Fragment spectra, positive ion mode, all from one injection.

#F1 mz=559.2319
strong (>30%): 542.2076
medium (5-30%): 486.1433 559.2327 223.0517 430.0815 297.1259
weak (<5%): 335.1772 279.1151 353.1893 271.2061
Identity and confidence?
Losses from the precursor: NH3 to 542.2076. Ranked ion formulas (unconfirmed): C34H31N4O4+ (100% of fragment height). RT 1.5 min.

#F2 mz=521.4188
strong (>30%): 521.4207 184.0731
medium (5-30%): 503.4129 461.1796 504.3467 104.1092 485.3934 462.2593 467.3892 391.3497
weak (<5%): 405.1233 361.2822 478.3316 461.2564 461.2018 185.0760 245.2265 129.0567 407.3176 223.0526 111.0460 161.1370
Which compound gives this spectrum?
Losses from the precursor: H2O to 503.4129, 3 H2O to 467.3892. RT 1.8 min.

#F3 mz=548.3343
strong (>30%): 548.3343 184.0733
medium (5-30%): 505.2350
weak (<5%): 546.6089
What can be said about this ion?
Ion formula probably C27H51NO8P+. Confidence 0.82. RT 1.3 min.
Assigned peaks: m/z 184.0733 C5H15NO4P+; m/z 548.3343 C27H51NO8P+ precursor

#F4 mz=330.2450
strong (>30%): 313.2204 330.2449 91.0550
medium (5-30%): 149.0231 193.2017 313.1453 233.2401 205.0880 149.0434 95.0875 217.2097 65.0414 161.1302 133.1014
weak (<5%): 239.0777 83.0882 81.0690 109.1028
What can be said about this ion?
Losses from the precursor: NH3 to 313.2204. Small ions: 133.1014 C10H13+, 91.0550 C7H7+. Ranked ion formulas (unconfirmed): C18H36NO2S+ (31% of fragment height). RT 1.1 min.

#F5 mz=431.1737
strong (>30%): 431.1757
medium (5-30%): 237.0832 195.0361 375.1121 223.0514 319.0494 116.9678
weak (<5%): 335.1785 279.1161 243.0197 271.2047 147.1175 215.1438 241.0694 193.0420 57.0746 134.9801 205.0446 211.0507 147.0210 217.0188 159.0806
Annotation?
Losses from the precursor: C4H8 to 375.1121. Small ions: 147.1175 C11H15+. RT 1.4 min.

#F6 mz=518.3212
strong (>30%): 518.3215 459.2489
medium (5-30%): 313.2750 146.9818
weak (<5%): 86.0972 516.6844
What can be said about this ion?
A weak lead: LPC 16:0, C24H50NO7P, [M+Na]+. Confidence 0.64. RT 1.5 min.
Assigned peaks: m/z 146.9818 C2H5NaO4P+; m/z 313.2750 C19H37O3+; m/z 459.2489 C21H41NaO7P+; m/z 518.3215 C24H50NNaO7P+ precursor

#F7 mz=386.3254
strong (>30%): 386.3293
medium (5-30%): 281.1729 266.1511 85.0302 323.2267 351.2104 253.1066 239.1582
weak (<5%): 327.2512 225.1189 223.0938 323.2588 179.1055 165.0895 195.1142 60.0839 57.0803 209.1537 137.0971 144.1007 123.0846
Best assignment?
Ion formula probably C22H44NO4+. A better scan would help confirm this. RT 1.1 min.

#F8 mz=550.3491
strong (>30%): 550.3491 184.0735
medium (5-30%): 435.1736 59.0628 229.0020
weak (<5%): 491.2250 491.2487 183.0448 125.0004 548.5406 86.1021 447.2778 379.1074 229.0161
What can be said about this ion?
Ranked ion formulas (unconfirmed): C27H53NO8P+ (48% of fragment height). RT 1.8 min.

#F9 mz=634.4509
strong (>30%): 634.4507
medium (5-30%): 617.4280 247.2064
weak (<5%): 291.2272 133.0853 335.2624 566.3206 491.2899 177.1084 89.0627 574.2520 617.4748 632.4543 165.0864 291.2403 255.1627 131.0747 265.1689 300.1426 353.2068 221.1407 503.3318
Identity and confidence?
[M+NH4]+ of C33H60O10; best candidate, uncertain: Nonoxynol-9, CCCCCCCCCc1ccc(OCCOCCOCCOCCOCCOCCOCCOCCOCCO)cc1. Class: Phenol ethers. Confidence 0.63. RT 1.3 min.
Assigned peaks: m/z 133.0853 C6H13O3+; m/z 247.2064 C17H27O+; m/z 335.2624 C24H33N+•; m/z 617.4280 C33H61O10+; m/z 634.4507 C33H64NO10+ precursor
Candidates for C33H60O10 [M+NH4]+, with the chance of each: Nonoxynol-9, CCCCCCCCCc1ccc(OCCOCCOCCOCCOCCOCCOCCOCCOCCO)cc1, p=63%; CCC(C)CCC(CC)c1ccc(OCCOCCOCCOCCOCCOCCOCCOCCOCCO)cc1, p=7%; CCC(C)CC(C)(CC)c1ccc(OCCOCCOCCOCCOCCOCCOCCOCCOCCO)cc1, p=6%; CCCCCCC(C)(C)c1ccc(OCCOCCOCCOCCOCCOCCOCCOCCOCCO)cc1, p=4%; none of these, p=20%

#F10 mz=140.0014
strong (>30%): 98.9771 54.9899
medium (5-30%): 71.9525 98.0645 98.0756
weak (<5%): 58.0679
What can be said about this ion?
Reads as inorganic or metal-containing ion. Confidence 0.80. RT 1.2 min.

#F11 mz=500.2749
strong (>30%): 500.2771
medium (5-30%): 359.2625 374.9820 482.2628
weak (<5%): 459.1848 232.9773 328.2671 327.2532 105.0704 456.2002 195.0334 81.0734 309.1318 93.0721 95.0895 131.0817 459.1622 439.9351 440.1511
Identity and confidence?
Ion formula probably C25H43NO7P+. A better scan would help confirm this. RT 1.1 min.

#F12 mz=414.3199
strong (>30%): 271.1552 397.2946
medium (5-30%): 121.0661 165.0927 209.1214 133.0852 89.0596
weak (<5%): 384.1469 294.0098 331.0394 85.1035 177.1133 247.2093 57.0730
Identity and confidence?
Losses from the precursor: NH3 to 397.2946. Ranked ion formulas (unconfirmed): C23H44NO5+ (59% of fragment height). Under C23H44NO5+: peaks explained: 397.2946 C23H41O5+, 271.1552 C14H23O5+, 121.0661 C8H9O+. RT 1.6 min.

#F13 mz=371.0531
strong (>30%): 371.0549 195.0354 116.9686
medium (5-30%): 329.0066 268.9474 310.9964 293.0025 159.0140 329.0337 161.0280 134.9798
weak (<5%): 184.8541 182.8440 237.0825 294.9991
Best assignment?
Reads as metal adduct ion. Confidence 0.78. RT 1.2 min.

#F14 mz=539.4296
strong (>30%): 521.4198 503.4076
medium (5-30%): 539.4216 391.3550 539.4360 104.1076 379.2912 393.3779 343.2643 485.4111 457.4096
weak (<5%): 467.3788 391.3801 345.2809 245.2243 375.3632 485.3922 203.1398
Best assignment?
Ion formula probably C32H59O6+. A better scan would help confirm this. Confidence 0.73. RT 1.7 min.
Assigned peaks: m/z 391.3550 C26H47O2+; m/z 503.4076 C32H55O4+; m/z 521.4198 C32H57O5+; m/z 539.4360 C32H59O6+ precursor
Candidates for C32H58O6 [M+H]+, with the chance of each: 13,20-dioxodotriacontanedioic acid, O=C(O)CCCCCCCCCCCC(=O)CCCCCCC(=O)CCCCCCCCCCCC(=O)O, p=10%; none of these, p=90%

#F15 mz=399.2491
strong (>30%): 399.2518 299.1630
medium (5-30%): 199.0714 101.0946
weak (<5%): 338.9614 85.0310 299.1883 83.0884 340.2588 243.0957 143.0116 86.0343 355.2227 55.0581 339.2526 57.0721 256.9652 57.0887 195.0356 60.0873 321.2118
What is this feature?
Ion formula probably C18H40O7P+. A better scan would help confirm this. RT 1.2 min.

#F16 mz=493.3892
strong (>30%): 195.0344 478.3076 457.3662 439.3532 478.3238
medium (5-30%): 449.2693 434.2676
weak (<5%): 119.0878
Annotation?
The ion is C30H53O5+. A better scan would help confirm this. RT 1.3 min.

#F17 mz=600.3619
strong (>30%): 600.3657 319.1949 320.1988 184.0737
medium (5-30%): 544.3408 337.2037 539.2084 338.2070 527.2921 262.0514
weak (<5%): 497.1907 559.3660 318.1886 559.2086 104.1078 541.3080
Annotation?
Ion formula probably C31H55NO8P+. A better scan would help confirm this. Confidence 0.70. RT 1.9 min.
Assigned peaks: m/z 184.0737 C5H15NO4P+; m/z 319.1949 C22H25NO+•; m/z 320.1988 C15H31NO4P+; m/z 337.2037 C19H29O5+; m/z 544.3408 C28H51NO7P+; m/z 600.3657 C31H55NO8P+ precursor

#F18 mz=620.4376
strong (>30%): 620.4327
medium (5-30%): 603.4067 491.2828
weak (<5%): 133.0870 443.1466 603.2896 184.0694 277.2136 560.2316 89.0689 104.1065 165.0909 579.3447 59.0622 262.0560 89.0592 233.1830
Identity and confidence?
[M+NH4]+ of C32H58O10; best candidate, uncertain: Igepal CA, CC(C)(C)CC(C)(C)c1ccc(OCCOCCOCCOCCOCCOCCOCCOCCOCCO)cc1. Class: Benzene and substituted derivatives. A better scan would help confirm this. Confidence 0.53. RT 1.1 min.
Assigned peaks: m/z 133.0870 C6H13O3+; m/z 165.0909 C10H13O2+; m/z 491.2828 C24H43O10+; m/z 603.4067 C32H59O10+; m/z 620.4327 C32H62NO10+ precursor
Candidates for C32H58O10 [M+NH4]+, with the chance of each: Igepal CA, CC(C)(C)CC(C)(C)c1ccc(OCCOCCOCCOCCOCCOCCOCCOCCOCCO)cc1, p=53%; CCCCCCCCc1ccc(OCCOCCOCCOCCOCCOCCOCCOCCOCCO)cc1, p=12%; none of these, p=35%

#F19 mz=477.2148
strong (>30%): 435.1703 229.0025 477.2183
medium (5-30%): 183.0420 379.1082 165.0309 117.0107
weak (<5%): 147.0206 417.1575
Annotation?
Ion formula probably C22H39O7P2+. Class: Benzene and substituted derivatives. Confidence 0.74. RT 1.7 min.
Assigned peaks: m/z 165.0309 C5H10O4P+; m/z 229.0025 C5H11O6P2+; m/z 379.1082 C15H25O7P2+; m/z 435.1703 C19H33O7P2+; m/z 477.2183 C22H39O7P2+ precursor

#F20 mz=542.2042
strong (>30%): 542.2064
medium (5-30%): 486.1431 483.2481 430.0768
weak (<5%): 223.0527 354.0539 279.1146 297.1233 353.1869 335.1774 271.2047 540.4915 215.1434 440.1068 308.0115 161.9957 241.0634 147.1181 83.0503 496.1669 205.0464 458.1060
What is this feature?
Losses from the precursor: C4H8 to 486.1431. Small ions: 147.1181 C11H15+, 83.0503 C5H7O+. RT 1.5 min.

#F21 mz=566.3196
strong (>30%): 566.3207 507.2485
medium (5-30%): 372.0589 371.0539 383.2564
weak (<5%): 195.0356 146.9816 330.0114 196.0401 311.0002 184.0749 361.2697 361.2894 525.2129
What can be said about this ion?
Likely formula C28H50NO7P ([M+Na]+, ion C28H50NNaO7P+). Class: Glycerophospholipids. Confidence 0.97. RT 1.2 min.
Assigned peaks: m/z 146.9816 C2H5NaO4P+; m/z 507.2485 C25H41NaO7P+; m/z 566.3207 C28H50NNaO7P+ precursor

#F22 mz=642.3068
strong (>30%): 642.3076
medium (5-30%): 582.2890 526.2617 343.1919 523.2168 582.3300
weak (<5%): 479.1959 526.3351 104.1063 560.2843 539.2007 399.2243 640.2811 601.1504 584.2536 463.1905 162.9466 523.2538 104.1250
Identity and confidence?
Losses from the precursor: C2H4O2 to 582.2890. Small ions: 104.1063 C5H14NO+. RT 1.4 min.

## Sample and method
Organism: Homo sapiens
Study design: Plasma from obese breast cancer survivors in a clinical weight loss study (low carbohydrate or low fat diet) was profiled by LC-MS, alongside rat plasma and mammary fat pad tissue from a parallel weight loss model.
This injection: material: plasma; method: QTOF positive mode
Project: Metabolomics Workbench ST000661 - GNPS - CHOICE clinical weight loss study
